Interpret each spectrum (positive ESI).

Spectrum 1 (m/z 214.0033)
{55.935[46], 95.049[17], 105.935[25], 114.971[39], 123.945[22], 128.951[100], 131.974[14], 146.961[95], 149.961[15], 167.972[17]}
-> Reads as inorganic or metal-containing ion. Retention 1.8 min.

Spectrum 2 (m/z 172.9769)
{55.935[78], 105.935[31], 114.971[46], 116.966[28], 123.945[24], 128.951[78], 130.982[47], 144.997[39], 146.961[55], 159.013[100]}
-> Reads as inorganic or metal-containing ion. Retention 1.8 min.

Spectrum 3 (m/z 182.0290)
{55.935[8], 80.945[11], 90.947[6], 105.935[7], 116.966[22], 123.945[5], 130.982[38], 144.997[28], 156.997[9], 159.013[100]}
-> Reads as inorganic or metal-containing ion. Retention 1.8 min.

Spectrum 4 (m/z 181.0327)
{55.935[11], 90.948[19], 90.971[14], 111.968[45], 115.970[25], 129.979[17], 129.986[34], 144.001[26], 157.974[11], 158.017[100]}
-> Reads as inorganic or metal-containing ion. Retention 1.8 min.

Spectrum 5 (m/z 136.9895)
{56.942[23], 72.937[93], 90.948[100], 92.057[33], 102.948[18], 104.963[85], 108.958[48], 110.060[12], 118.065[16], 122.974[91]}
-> Reads as inorganic or metal-containing ion. Retention 1.8 min.

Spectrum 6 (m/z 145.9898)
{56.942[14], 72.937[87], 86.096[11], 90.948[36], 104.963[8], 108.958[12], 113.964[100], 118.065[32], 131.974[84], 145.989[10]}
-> Reads as inorganic or metal-containing ion. Retention 1.9 min.

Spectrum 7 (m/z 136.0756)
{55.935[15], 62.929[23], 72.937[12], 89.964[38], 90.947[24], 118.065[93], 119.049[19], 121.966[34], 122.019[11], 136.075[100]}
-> The ion is C8H10NO+. Retention 1.9 min.

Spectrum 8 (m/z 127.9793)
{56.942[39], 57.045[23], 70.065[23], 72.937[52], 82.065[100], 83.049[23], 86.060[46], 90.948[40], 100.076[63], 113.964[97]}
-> Reads as inorganic or metal-containing ion. A better scan would help confirm this. Retention 1.9 min.

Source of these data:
Acquired on: Q Exactive
Run type: blank
Title: BAAT knockout mouse metabolome
Accession: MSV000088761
